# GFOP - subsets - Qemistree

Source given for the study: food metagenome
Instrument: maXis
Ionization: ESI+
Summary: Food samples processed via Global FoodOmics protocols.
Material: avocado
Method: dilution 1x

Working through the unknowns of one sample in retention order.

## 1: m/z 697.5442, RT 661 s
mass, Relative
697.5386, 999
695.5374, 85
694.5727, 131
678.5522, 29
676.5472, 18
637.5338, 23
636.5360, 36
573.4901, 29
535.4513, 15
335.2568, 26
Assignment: Formula: undetermined. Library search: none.

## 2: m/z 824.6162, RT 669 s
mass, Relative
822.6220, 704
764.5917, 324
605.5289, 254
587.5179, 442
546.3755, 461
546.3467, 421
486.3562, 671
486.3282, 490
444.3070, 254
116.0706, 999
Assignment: Small ions: 116.0706 C5H10NO2+. Formula: undetermined. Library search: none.

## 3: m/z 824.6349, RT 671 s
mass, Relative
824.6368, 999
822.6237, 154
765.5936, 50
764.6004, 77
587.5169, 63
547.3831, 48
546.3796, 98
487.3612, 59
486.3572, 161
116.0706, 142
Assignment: Small ions: 116.0706 C5H10NO2+. Formula: undetermined. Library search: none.

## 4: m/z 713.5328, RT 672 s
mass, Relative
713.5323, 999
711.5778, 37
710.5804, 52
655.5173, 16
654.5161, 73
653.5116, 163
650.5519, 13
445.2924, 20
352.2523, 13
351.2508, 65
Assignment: C42H74NaO7+; most likely C42H74O7 as [M+Na]+. No structure assigned.
Assigned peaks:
  713.5323: C42H74NaO7+ (precursor)
  653.5116: C40H70NaO5+ (C2H4O2 lost)
  445.2924: C25H42NaO5+
  351.2508: C19H36NaO4+

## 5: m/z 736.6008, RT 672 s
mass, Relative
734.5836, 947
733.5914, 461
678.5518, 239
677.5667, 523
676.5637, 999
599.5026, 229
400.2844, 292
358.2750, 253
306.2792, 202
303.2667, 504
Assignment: Formula: undetermined. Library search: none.

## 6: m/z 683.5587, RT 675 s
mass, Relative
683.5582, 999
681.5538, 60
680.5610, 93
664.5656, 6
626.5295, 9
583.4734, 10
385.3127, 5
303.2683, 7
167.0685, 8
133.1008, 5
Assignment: Likely inorganic or metal-containing ion.

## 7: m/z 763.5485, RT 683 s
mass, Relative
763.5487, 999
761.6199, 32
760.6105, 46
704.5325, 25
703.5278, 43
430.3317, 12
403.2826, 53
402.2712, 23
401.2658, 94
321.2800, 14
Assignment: Ion formula probably C46H76NaO7+.
Assigned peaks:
  763.5487: C46H76NaO7+ (precursor)
  703.5278: C44H72NaO5+ (C2H4O2 lost)
  403.2826: C23H40NaO4+
  401.2658: C23H38NaO4+
  321.2800: C21H37O2+

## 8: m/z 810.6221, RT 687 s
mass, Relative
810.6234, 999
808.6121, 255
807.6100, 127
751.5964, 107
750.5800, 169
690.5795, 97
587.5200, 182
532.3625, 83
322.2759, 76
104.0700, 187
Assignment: Formula: undetermined. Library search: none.

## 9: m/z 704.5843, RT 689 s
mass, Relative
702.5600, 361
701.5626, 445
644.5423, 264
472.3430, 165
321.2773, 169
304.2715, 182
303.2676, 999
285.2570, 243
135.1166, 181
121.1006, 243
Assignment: Formula: undetermined. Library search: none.

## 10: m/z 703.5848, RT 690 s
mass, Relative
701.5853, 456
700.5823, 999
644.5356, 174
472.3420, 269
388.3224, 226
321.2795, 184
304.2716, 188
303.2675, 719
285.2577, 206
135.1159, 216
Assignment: Formula: undetermined. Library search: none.

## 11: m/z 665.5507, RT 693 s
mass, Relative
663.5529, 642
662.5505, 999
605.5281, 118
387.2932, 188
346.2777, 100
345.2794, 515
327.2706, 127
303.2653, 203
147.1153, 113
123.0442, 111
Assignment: Small ions: 123.0442 C7H7O2+. Formula: undetermined. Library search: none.

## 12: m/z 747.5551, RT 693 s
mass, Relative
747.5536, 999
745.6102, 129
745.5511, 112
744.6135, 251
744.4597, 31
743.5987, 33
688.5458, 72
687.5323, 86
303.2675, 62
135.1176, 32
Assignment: Formula: undetermined. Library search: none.

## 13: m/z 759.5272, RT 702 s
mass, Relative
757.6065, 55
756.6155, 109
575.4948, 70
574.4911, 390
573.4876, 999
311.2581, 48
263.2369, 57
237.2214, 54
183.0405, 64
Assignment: Candidate ion formulas, none certain: C40H76N2O9P+ (score 0.12, explains 79%). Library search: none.

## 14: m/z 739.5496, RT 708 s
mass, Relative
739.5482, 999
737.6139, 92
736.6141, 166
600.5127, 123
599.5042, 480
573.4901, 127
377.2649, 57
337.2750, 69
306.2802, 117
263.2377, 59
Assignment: Formula: undetermined. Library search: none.

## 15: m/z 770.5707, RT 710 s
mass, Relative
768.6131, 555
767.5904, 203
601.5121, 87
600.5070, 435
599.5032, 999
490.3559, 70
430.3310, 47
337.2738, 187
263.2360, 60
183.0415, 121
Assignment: Ion formula probably C43H81NO8P+.
Assigned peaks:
  599.5032: C39H67O4+
  430.3310: C27H44NO3+
  337.2738: C21H37O3+
  183.0415: C5H12O5P+

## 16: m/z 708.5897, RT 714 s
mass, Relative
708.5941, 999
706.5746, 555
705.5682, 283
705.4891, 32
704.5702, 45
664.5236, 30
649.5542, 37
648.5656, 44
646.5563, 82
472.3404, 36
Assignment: Candidate ion formulas, none certain: C39H83NO7P+ (score 0.50, explains 69%). The first would be C39H82NO7P as [M+H]+. If C39H83NO7P+: assigned ions: 649.5542 C37H78O6P+, 646.5563 C37H77NO5P+, 472.3404 C22H51NO7P+. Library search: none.

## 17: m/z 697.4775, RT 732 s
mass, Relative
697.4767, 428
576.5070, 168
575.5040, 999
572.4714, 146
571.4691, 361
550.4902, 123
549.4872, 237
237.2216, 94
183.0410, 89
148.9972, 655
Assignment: C37H71NaO8P+; most likely C37H71O8P as [M+Na]+. No structure assigned. Likely class: Glycerophospholipids.
Chance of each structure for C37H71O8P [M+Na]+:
  0.30 CCCCCCC=CCCCCCCCC(=O)OC(COC(=O)CCCCCCCCCCCCCCC)COP(=O)(O)OCC
  0.05 CCCCCCCCC=CCCCCCCCC(=O)OC(COC(=O)CCCCCCCCCCCCC)COP(=O)(O)OCC
  0.03 CCCCC=CCCCCCCCC(=O)OC(COC(=O)CCCCCCCCCCCCCCCCC)COP(=O)(O)OCC
  0.62 something else
Assigned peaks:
  697.4767: C37H71NaO8P+ (precursor)
  575.5040: C35H68NaO4+
  571.4691: C35H64NaO4+
  237.2216: C16H29O+
  148.9972: C2H7NaO4P+

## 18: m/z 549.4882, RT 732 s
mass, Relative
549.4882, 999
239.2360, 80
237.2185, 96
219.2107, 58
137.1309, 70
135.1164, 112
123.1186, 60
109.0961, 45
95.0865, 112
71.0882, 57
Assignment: Composition C35H65O4+; not identified further. A better scan would help confirm this.

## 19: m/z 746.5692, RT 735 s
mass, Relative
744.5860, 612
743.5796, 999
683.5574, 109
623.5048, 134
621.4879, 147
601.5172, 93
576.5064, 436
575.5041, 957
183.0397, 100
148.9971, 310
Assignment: Ion formula probably C41H81NO8P+.

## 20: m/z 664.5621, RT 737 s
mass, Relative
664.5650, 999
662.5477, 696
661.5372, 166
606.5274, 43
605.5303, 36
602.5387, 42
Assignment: Likely inorganic or metal-containing ion.

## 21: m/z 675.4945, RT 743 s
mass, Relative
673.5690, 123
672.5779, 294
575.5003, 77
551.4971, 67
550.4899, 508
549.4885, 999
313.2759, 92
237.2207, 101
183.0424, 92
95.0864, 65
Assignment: [M+H]+ of C37H71O8P; a weak lead is CCCCCCCCCC=CCCCCCCCC(=O)OC(COC(=O)CCCCCCCCCCCC)COP(=O)(O)OCC or something close to it. Likely class: Glycerophospholipids.
Chance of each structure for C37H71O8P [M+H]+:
  0.30 CCCCCCC=CCCCCCCCC(=O)OC(COC(=O)CCCCCCCCCCCCCCC)COP(=O)(O)OCC
  0.05 CCCCCCCCCC=CCCCCCCCC(=O)OC(COC(=O)CCCCCCCCCCCC)COP(=O)(O)OCC
  0.65 something else
Assigned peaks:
  549.4885: C35H65O4+
  237.2207: C16H29O+
  183.0424: C5H12O5P+
  95.0864: C7H11+

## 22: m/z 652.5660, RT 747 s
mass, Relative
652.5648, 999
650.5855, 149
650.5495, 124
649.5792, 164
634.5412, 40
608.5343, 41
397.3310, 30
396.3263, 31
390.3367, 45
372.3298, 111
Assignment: Likely inorganic or metal-containing ion.

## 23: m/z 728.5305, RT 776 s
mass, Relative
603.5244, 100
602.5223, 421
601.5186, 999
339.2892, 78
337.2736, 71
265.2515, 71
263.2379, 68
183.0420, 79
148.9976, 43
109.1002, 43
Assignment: [M+H]+ of C41H75O8P; a weak lead is CCCCCC=CCC=CCCCCCCCC(=O)OC(COC(=O)CCCCCCCC=CCCCCCCCC)COP(=O)(O)OCC or something close to it. The selected precursor is its M+1 isotope peak.

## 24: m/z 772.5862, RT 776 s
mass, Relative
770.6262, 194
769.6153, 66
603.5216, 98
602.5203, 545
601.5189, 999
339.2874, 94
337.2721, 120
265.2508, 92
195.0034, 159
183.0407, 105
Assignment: A weak lead: PA 40:3, C43H79O8P, [M+NH4]+.
Assigned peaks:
  601.5189: C39H69O4+

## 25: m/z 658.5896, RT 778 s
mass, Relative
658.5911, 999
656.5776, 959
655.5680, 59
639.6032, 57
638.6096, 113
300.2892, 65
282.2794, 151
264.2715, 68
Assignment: Candidate ion formulas, none certain: C39H81NO4P+ (score 0.19, explains 55%); C46H76NO+ (score 0.14, explains 48%). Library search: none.

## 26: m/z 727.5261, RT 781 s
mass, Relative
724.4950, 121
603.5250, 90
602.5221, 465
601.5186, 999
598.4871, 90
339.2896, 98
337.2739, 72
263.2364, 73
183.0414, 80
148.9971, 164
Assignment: [M+H]+ of C41H75O8P; a weak lead is CCCCCC=CCC=CCCCCCCCC(=O)OC(COC(=O)CCCCCCCC=CCCCCCCCC)COP(=O)(O)OCC or something close to it.
Chance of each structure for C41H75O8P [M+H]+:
  0.60 CCCCCC=CCC=CCCCCCCCC(=O)OC(COC(=O)CCCCCCCC=CCCCCCCCC)COP(=O)(O)OCC
  0.04 CCCCCC=CCC=CCCCCCCCCCC(=O)OC(COC(=O)CCCCCCCC=CCCCCCC)COP(=O)(O)OCC
  0.36 something else
Assigned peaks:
  601.5186: C39H69O4+
  339.2896: C21H39O3+
  337.2739: C21H37O3+
  263.2364: C18H31O+
  183.0414: C5H12O5P+

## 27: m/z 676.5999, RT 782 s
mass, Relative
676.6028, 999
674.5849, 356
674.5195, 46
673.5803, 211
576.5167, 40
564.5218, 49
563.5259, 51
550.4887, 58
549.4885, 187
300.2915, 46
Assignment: Likely inorganic or metal-containing ion.

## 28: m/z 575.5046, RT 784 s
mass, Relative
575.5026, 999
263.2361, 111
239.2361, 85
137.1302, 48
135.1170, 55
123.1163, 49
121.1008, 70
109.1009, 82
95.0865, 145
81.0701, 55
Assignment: C37H67O4+; most likely C37H68O5 as [M+H-H2O]+. No structure assigned.

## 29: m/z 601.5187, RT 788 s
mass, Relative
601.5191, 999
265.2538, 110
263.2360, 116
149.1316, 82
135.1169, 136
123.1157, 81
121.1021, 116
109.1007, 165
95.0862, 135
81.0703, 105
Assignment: C39H69O4+; most likely C39H70O5 as [M+H-H2O]+. No structure assigned.
Assigned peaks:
  601.5191: C39H69O4+ (precursor)
  265.2538: C18H33O+
  109.1007: C8H13+
  95.0862: C7H11+
  81.0703: C6H9+

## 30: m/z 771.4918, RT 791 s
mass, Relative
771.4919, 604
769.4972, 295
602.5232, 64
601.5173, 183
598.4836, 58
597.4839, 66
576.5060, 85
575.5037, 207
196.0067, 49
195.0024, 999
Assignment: Ion formula probably C40H72N2O10P+.
